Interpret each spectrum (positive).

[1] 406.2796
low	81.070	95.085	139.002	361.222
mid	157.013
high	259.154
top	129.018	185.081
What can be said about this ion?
By mass alone: 157.013 C6H5O5+, 129.018 C5H5O4+. No formula scored well. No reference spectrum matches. Observed at 637 s.

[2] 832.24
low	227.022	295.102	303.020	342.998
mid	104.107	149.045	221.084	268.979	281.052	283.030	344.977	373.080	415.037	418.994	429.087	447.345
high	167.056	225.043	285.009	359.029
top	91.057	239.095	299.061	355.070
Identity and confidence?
Reads as siloxane background ion. (p = 0.95). Observed at 644 s.

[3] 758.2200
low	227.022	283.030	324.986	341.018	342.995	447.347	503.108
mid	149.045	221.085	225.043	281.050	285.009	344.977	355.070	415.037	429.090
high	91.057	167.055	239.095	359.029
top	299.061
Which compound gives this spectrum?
Reads as siloxane background ion. (p = 0.95). Observed at 644 s.

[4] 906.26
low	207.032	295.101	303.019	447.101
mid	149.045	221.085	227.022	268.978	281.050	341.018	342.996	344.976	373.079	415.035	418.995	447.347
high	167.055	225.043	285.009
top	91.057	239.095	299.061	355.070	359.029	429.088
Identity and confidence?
Reads as siloxane background ion. (p = 0.95). Observed at 645 s.

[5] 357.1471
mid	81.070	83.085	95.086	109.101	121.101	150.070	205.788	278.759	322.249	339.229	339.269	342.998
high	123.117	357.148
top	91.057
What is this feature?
By mass alone: 123.117 C9H15+, 121.101 C9H13+, 109.101 C8H13+, 95.086 C7H11+, 81.070 C6H9+. No formula scored well. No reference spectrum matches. Observed at 646 s.

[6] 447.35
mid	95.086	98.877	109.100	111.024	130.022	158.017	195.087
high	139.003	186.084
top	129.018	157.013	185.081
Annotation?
By mass alone: 157.013 C6H5O5+, 129.018 C5H5O4+, 95.086 C7H11+. No formula scored well. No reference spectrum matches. Observed at 647 s.

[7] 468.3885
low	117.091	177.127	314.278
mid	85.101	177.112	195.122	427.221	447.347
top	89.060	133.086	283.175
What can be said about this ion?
By mass alone: 133.086 C6H13O3+, 89.060 C4H9O2+, 85.101 C6H13+. Often a marker: 133.086 (polyethylene glycol unit), 89.060 (polyethylene glycol unit); isomers are possible. No formula scored well. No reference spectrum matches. Observed at 649 s.

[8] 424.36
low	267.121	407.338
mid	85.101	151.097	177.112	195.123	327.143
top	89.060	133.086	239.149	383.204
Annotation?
By mass alone: 151.097 C6H15O4+, 133.086 C6H13O3+, 89.060 C4H9O2+, 85.101 C6H13+. Often a marker: 133.086 (polyethylene glycol unit), 89.060 (polyethylene glycol unit); isomers are possible. No formula scored well. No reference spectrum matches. Observed at 649 s.

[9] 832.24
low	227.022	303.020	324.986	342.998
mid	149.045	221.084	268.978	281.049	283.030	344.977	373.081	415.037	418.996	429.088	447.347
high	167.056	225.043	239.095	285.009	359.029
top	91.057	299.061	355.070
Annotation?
Reads as siloxane background ion. (p = 0.95). Observed at 649 s.

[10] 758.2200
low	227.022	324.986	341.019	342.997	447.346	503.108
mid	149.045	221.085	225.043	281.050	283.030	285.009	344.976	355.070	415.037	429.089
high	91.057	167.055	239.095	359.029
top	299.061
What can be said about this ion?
Reads as siloxane background ion. (p = 0.95). Observed at 650 s.

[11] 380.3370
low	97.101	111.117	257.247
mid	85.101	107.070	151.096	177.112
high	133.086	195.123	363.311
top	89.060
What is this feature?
By mass alone: 151.096 C6H15O4+, 133.086 C6H13O3+, 107.070 C4H11O3+, 89.060 C4H9O2+, 85.101 C6H13+. Often a marker: 133.086 (polyethylene glycol unit), 89.060 (polyethylene glycol unit); isomers are possible. No formula scored well. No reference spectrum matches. Observed at 653 s.

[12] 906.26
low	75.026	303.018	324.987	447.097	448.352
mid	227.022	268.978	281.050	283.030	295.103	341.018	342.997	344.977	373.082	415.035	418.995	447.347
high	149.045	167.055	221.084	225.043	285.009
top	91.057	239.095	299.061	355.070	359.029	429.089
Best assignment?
Reads as siloxane background ion. (p = 0.95). Observed at 655 s.

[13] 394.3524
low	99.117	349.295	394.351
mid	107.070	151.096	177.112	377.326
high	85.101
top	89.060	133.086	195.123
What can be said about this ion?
By mass alone: 151.096 C6H15O4+, 133.086 C6H13O3+, 107.070 C4H11O3+, 89.060 C4H9O2+, 85.101 C6H13+. Often a marker: 133.086 (polyethylene glycol unit), 89.060 (polyethylene glycol unit); isomers are possible. No formula scored well. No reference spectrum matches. Observed at 656 s.

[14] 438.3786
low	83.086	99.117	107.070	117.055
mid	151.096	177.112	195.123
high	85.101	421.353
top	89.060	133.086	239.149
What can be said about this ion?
By mass alone: 151.096 C6H15O4+, 133.086 C6H13O3+, 89.060 C4H9O2+, 85.101 C6H13+. Often a marker: 133.086 (polyethylene glycol unit), 89.060 (polyethylene glycol unit); isomers are possible. No formula scored well. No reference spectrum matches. Observed at 656 s.

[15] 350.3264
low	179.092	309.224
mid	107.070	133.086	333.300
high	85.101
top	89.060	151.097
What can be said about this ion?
By mass alone: 151.097 C6H15O4+, 133.086 C6H13O3+, 107.070 C4H11O3+, 89.060 C4H9O2+, 85.101 C6H13+. Often a marker: 133.086 (polyethylene glycol unit), 89.060 (polyethylene glycol unit); isomers are possible. No formula scored well. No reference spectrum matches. Observed at 656 s.

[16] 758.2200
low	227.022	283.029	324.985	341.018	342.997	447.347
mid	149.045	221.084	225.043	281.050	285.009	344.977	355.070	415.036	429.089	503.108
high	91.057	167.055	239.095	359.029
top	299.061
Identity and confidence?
Reads as siloxane background ion. (p = 0.95). Observed at 657 s.

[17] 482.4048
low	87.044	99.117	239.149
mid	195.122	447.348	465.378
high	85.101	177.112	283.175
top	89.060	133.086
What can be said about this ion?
By mass alone: 133.086 C6H13O3+, 89.060 C4H9O2+, 85.101 C6H13+. Often a marker: 133.086 (polyethylene glycol unit), 89.060 (polyethylene glycol unit); isomers are possible. No formula scored well. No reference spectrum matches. Observed at 657 s.

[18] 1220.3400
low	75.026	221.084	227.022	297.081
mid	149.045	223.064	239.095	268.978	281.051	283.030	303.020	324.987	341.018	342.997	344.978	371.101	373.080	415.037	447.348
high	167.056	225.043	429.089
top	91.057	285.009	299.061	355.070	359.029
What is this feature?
Reads as siloxane background ion. (p = 0.95). Observed at 658 s.

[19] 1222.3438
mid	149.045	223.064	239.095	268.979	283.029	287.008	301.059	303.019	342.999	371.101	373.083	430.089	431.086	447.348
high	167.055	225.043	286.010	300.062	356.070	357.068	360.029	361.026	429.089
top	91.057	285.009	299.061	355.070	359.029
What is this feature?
Reads as siloxane background ion. (p = 0.95). Observed at 658 s.

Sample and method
Source given for the study: environmental samples
MS platform: Q Exactive
Preparation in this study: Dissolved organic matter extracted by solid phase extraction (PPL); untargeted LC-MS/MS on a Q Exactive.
Sample metadata: material: coral reef dissolved organic matter (PPL extract); setting: coral reef incubation experiment; extract: solid phase extraction PPL
Study: Coral reef DOM - REACTOME Hawaii 2017
